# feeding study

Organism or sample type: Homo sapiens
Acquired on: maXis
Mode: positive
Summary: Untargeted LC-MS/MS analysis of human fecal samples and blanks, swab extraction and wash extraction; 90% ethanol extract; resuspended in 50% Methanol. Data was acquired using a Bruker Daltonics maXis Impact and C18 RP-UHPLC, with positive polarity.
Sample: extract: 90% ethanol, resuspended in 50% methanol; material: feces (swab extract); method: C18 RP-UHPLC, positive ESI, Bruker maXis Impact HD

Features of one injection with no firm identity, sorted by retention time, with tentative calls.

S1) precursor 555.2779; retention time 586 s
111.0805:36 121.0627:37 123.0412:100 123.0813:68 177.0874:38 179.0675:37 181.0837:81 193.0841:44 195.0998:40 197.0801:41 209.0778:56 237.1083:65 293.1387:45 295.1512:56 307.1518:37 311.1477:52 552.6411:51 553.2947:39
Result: Candidate ion formulas, none certain: C26H44NaO11+ (90% of fragment height).

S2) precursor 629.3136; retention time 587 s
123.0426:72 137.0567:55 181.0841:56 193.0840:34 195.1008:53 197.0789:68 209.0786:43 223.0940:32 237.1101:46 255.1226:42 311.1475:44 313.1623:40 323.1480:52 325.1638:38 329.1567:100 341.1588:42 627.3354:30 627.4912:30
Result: Candidate ion formulas, none certain: C29H50NaO13+ (92% of fragment height).

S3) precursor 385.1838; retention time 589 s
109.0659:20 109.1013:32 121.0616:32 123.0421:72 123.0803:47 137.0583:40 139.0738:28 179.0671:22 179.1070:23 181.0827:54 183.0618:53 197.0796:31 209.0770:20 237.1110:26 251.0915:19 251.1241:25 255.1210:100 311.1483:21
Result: Low-mass fragments fit 109.1013 C8H13+, 109.0659 C7H9O+. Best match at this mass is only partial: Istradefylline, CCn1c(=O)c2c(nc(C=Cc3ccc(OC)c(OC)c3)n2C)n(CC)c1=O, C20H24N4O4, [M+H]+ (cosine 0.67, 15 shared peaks).

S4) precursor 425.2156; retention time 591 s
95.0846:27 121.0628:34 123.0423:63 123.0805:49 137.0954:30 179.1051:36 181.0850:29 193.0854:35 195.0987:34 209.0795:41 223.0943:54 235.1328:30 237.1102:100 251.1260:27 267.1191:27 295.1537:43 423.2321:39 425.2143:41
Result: Likely formula C20H34O8 ([M+Na]+, ion C20H34NaO8+).
Peak assignments: 425.2143: C20H34NaO8+ (precursor); 235.1328: C14H19O3+; 137.0954: C9H13O+; 95.0846: C7H11+

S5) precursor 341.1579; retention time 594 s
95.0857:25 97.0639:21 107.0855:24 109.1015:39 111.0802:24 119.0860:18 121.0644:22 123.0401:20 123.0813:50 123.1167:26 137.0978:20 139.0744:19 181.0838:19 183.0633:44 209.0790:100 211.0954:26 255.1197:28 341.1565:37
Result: Likely formula C15H26O7 ([M+Na]+, ion C15H26NaO7+). A better scan would help confirm this.
Peak assignments: 341.1565: C15H26NaO7+ (precursor); 139.0744: C8H11O2+; 123.1167: C9H15+; 121.0644: C8H9O+; 119.0860: C9H11+; 111.0802: C7H11O+; 109.1015: C8H13+; 107.0855: C8H11+; 97.0639: C6H9O+; 95.0857: C7H11+

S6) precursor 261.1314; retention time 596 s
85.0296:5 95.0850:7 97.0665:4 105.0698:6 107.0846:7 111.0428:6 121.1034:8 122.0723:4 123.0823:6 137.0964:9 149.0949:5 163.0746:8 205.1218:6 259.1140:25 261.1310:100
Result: Low-mass fragments fit 105.0698 C8H9+. Candidate ion formulas, none certain: C12H21O6+ (74% of fragment height).

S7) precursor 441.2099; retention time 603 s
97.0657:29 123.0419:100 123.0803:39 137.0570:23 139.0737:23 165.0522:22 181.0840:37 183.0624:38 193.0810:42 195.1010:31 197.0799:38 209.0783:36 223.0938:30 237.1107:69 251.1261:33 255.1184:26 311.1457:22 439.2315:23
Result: Likely formula C20H34O9 ([M+Na]+, ion C20H34NaO9+).
Peak assignments: 97.0657: C6H9O+

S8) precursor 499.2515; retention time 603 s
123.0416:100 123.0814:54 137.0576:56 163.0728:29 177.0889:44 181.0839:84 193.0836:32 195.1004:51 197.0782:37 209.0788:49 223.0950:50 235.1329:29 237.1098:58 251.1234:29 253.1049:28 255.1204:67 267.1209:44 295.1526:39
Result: Candidate ion formulas, none certain: C23H40NaO10+ (96% of fragment height).

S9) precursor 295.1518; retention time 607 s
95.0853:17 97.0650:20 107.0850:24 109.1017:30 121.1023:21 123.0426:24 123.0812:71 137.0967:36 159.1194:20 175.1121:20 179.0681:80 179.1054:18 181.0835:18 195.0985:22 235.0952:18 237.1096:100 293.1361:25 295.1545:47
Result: Best ion formula, uncertain: C14H24NaO5+. A better scan would help confirm this.
Peak assignments: 235.0952: C11H16NaO4+; 179.1054: C11H15O2+; 175.1121: C12H15O+; 137.0967: C9H13O+; 121.1023: C9H13+; 109.1017: C8H13+; 107.0850: C8H11+; 97.0650: C6H9O+; 95.0853: C7H11+

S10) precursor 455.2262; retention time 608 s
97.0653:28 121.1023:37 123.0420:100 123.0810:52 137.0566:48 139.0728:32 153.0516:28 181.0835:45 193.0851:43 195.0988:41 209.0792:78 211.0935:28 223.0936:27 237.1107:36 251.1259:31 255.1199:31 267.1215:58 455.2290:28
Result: Best ion formula, uncertain: C21H36NaO9+. A better scan would help confirm this.
Peak assignments: 153.0516: C6H10NaO3+; 139.0728: C6H12NaO2+; 121.1023: C9H13+; 97.0653: C6H9O+

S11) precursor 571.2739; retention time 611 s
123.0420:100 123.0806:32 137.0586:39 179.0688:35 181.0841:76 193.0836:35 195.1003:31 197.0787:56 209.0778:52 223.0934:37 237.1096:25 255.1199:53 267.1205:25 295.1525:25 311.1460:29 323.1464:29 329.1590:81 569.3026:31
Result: Candidate ion formulas, none certain: C28H43O12+ (96% of fragment height).

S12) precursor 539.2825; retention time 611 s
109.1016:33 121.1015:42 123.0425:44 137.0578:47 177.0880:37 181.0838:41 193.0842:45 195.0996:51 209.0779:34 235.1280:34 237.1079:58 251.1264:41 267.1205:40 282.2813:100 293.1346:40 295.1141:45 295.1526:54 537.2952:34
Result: Best ion formula, uncertain: C26H44NaO10+. The call may need more than this one scan.
Peak assignments: 235.1280: C12H20NaO3+; 121.1015: C9H13+; 109.1016: C8H13+

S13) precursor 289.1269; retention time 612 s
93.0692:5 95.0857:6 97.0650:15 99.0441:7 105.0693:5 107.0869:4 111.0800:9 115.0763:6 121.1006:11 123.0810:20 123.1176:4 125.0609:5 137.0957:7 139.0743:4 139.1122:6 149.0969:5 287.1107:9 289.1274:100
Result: Low-mass fragments fit 123.1176 C9H15+, 115.0763 C6H11O2+, 95.0857 C7H11+.

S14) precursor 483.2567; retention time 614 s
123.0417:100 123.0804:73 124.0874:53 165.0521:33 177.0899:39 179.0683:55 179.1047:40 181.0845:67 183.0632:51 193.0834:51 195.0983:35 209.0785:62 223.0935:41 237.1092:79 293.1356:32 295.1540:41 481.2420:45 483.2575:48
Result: Candidate ion formulas, none certain: C23H40NaO9+ (100% of fragment height).

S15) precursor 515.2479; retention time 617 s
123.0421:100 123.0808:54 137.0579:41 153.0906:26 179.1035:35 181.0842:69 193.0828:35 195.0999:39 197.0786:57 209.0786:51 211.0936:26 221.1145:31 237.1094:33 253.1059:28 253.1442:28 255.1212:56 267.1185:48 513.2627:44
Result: Not annotated.

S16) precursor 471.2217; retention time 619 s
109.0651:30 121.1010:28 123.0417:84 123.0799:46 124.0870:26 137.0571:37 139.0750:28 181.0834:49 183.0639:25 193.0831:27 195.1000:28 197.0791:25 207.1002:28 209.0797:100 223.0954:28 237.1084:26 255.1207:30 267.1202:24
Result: Likely formula C21H36O10 ([M+Na]+, ion C21H36NaO10+). A better scan would help confirm this.
Peak assignments: 139.0750: C8H11O2+; 121.1010: C9H13+; 109.0651: C7H9O+

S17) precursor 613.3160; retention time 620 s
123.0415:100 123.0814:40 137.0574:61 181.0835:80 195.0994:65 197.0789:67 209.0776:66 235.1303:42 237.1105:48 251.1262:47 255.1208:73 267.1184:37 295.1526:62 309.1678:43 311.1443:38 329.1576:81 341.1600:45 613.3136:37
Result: Not annotated.

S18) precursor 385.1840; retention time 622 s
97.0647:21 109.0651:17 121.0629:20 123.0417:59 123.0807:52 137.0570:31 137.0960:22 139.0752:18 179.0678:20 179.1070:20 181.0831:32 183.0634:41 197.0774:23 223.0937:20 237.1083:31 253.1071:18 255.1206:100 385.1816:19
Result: Candidate ion formulas, none certain: C17H30NaO8+ (96% of fragment height). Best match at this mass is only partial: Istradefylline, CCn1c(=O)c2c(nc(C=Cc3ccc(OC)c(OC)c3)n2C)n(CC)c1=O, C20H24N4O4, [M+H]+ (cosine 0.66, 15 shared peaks).

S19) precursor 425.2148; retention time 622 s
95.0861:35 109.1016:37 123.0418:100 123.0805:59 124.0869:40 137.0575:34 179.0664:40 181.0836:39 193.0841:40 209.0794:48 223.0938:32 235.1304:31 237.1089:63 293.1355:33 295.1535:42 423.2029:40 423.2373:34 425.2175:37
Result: Likely formula C20H34O8 ([M+Na]+, ion C20H34NaO8+).
Peak assignments: 425.2175: C20H34NaO8+ (precursor); 293.1355: C14H22NaO5+; 109.1016: C8H13+; 95.0861: C7H11+

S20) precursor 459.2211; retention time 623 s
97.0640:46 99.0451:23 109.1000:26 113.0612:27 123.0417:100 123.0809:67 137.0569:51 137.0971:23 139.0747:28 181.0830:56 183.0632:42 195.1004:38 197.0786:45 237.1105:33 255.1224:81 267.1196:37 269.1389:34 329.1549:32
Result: Low-mass fragments fit 137.0971 C9H13O+, 99.0451 C5H7O2+. Candidate ion formulas, none certain: C20H36NaO10+ (92% of fragment height).

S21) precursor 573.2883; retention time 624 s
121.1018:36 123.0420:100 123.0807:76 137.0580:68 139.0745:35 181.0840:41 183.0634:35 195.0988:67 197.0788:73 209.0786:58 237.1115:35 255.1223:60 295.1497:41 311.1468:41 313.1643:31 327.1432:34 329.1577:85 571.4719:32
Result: Low-mass fragments fit 121.1018 C9H13+. Candidate ion formulas, none certain: C28H45O12+ (92% of fragment height).

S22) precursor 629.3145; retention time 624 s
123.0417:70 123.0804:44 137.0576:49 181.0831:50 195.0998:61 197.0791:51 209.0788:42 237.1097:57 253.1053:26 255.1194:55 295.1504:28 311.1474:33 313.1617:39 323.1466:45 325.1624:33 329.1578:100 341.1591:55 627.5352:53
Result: Candidate ion formulas, none certain: C29H50NaO13+ (95% of fragment height).

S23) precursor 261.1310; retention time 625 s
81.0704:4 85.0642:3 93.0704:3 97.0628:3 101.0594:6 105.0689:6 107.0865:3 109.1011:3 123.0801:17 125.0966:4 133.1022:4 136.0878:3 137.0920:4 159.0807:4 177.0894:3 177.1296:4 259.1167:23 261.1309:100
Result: Candidate ion formulas, none certain: C16H21OS+ (79% of fragment height); C12H21O6+ (90% of fragment height). If C16H21OS+: main product ions: 159.0807 C11H11O+, 133.1022 C10H13+, 125.0966 C8H13O+, 109.1011 C8H13+, 107.0865 C8H11+, 105.0689 C8H9+, 97.0628 C6H9O+, 93.0704 C7H9+, 85.0642 C5H9O+, 81.0704 C6H9+.

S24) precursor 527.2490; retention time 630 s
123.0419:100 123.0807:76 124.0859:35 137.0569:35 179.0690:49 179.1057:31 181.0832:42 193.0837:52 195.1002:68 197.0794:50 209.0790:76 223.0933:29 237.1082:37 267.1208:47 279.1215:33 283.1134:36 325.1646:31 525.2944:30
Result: No confident match or formula.

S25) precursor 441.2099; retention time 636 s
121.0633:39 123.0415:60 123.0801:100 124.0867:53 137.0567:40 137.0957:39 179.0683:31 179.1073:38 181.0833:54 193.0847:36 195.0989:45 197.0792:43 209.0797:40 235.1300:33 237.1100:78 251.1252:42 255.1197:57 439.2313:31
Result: Best ion formula, uncertain: C20H34NaO9+. A better scan would help confirm this.
Peak assignments: 179.1073: C11H15O2+; 137.0957: C9H13O+
